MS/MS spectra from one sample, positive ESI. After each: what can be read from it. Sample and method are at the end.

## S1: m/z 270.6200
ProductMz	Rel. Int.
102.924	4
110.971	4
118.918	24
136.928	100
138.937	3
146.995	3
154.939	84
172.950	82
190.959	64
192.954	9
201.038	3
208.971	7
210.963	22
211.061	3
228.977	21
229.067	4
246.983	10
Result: Reads as inorganic or metal-containing ion. RT 6.2 min.

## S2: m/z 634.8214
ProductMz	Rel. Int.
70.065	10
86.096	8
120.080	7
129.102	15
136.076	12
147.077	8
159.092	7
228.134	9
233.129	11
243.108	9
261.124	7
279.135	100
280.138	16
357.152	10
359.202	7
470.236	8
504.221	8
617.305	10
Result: By mass alone: 159.092 C10H11N2+, 136.076 C8H10NO+, 86.096 C5H12N+, 70.065 C4H8N+. RT 3.9 min.

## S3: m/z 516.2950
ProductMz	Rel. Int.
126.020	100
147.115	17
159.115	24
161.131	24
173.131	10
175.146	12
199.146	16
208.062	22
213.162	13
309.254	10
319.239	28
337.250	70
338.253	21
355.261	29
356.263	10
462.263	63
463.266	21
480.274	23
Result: Precursor loses 2 H2O to 480.274, 3 H2O to 462.263. By mass alone: 173.131 C13H17+. RT 4.0 min.

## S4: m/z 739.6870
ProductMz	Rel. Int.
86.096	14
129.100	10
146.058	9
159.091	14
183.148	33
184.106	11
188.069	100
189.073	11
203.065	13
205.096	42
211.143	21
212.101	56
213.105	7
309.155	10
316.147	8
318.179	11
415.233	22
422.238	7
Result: By mass alone: 159.091 C10H11N2+, 86.096 C5H12N+. RT 4.0 min.

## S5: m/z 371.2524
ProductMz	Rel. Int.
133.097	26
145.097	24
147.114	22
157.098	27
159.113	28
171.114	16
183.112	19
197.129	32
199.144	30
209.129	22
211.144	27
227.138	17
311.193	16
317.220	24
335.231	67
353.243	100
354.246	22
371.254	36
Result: Tentative formulas, best first: C19H35N2O5+ (69% of fragment height). If right, neutral C19H34N2O5, [M+H]+. If C19H35N2O5+: fragment formulas: 353.243 C19H33N2O4+, 335.231 C19H31N2O3+, 317.220 C19H29N2O2+, 227.138 C11H19N2O3+, 211.144 C11H19N2O2+, 209.129 C11H17N2O2+, 199.144 C10H19N2O2+, 197.129 C10H17N2O2+, 183.112 C9H15N2O2+, 159.113 C7H15N2O2+, 145.097 C6H13N2O2+, 133.097 C5H13N2O2+. Precursor loses 2 H2O to 335.231, 3 H2O to 317.220. RT 4.9 min.

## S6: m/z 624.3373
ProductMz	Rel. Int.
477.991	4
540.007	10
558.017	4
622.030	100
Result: Ion formula probably C32H50NO11+. This spectrum alone may not be enough to confirm it. Much of the strong signal is not assigned to this ion. RT 3.9 min.

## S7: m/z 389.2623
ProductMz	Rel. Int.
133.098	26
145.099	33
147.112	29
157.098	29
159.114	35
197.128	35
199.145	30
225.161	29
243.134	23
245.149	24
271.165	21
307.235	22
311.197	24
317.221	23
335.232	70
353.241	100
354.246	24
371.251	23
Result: Precursor loses H2O to 371.251, 2 H2O to 353.241. By mass alone: 147.112 C6H15N2O2+. RT 4.9 min.

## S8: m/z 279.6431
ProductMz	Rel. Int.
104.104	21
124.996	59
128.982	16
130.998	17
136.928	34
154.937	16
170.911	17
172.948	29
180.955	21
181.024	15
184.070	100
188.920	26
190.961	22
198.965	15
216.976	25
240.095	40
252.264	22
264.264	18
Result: No confident match or formula. RT 6.2 min.

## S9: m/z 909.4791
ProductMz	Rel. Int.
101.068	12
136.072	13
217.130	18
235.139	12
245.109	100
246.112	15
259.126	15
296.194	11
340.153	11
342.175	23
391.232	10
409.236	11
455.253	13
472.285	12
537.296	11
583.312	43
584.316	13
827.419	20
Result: No confident match or formula. RT 4.6 min.

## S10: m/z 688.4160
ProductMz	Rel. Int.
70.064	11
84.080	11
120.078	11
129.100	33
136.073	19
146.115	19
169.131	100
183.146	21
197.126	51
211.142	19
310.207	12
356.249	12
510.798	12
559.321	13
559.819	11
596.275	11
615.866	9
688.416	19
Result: By mass alone: 84.080 C5H10N+, 70.064 C4H8N+. RT 4.7 min.

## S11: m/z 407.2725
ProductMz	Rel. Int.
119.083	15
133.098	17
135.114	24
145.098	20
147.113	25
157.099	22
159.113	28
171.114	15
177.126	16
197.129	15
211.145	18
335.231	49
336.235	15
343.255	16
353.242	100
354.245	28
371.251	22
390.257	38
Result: Precursor loses 2 H2O to 371.251, CH2O2 + H2O to 343.255. RT 5.0 min.

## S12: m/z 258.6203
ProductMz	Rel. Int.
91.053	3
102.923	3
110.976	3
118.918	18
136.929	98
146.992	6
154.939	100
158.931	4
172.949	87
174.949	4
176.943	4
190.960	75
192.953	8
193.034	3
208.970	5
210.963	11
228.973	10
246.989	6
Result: Reads as inorganic or metal-containing ion. RT 6.2 min.

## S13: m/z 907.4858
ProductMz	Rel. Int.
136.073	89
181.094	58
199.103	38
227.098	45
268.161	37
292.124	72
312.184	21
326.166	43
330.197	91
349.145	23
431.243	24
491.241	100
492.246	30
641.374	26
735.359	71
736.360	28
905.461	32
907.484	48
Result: Likely formula C46H64N8O11 ([M+H]+, ion C46H65N8O11+). The selected precursor is its M+2 isotope peak. RT 4.1 min.

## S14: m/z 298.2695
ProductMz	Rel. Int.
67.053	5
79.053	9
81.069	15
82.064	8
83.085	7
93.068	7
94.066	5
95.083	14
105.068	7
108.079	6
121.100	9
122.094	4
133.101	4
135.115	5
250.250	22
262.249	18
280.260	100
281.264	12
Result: By mass alone: 83.085 C6H11+, 82.064 C5H8N+, 81.069 C6H9+, 79.053 C6H7+, 67.053 C5H7+. RT 5.9 min.

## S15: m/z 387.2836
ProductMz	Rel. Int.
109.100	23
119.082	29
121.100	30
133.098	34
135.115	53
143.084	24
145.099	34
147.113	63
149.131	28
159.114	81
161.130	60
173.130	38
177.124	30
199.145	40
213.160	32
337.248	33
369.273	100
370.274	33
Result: Precursor loses H2O to 369.273. By mass alone: 149.131 C11H17+. RT 5.5 min.

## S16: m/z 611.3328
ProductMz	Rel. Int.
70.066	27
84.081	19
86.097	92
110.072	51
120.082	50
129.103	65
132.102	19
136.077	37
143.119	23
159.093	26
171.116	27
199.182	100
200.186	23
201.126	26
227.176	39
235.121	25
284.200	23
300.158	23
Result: Ion formula probably C33H45N4O7+. The selected precursor is its M+2 isotope peak. RT 3.9 min.

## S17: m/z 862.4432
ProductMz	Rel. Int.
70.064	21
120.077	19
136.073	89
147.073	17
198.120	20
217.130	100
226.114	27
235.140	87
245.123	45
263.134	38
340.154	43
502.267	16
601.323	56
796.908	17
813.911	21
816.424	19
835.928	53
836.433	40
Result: Ion formula probably C43H60N9O10+. This spectrum alone may not be enough to confirm it. RT 4.6 min.
Peak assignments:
- 245.123 C9H17N4O4+

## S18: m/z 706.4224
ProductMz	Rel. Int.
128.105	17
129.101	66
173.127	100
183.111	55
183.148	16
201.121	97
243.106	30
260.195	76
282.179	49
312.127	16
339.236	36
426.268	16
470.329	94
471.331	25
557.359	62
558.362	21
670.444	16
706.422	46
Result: Precursor loses HCl to 670.444. RT 4.0 min.

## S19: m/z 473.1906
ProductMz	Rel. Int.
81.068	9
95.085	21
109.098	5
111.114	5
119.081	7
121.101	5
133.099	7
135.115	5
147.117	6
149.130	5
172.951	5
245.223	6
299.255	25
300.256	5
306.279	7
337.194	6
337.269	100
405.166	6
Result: By mass alone: 147.117 C11H15+, 121.101 C9H13+, 119.081 C4H11N2O2+, 95.085 C7H11+. RT 6.2 min.

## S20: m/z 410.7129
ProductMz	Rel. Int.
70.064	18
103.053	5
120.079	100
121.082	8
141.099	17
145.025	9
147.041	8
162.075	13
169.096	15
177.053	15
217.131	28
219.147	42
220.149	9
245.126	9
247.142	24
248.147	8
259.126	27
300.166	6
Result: By mass alone: 103.053 C8H7+, 70.064 C4H8N+. RT 4.0 min.

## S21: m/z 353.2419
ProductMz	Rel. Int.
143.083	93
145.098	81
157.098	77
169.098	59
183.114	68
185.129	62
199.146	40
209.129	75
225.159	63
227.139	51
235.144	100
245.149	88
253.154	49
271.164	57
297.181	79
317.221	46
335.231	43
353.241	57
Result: Precursor loses H2O to 335.231, 2 H2O to 317.221. RT 4.9 min.

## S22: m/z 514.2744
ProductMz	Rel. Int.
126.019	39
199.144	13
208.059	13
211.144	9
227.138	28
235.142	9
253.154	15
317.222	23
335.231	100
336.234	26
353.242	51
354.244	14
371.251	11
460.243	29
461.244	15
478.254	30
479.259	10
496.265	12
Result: Precursor loses 3 H2O to 460.243. By mass alone: 126.019 C5H4NO3+. RT 4.1 min.

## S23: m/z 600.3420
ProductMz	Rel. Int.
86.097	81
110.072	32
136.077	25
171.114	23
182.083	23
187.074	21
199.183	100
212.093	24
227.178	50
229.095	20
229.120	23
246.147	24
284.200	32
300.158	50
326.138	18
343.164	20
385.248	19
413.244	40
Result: By mass alone: 86.097 C5H12N+. RT 3.9 min.

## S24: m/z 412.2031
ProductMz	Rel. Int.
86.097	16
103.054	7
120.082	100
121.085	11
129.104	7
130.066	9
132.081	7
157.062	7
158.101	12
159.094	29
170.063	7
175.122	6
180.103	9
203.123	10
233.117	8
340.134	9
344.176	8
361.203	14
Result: By mass alone: 132.081 C9H10N+, 103.054 C8H7+. RT 3.9 min.

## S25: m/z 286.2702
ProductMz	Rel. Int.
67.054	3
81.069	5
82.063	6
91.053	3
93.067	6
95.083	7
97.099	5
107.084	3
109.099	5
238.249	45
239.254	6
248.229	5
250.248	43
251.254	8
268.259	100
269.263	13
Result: Precursor loses H2O to 268.259, 2 H2O to 250.248. RT 5.9 min.

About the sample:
Species: Mus musculus
Acquired on: impact
Method: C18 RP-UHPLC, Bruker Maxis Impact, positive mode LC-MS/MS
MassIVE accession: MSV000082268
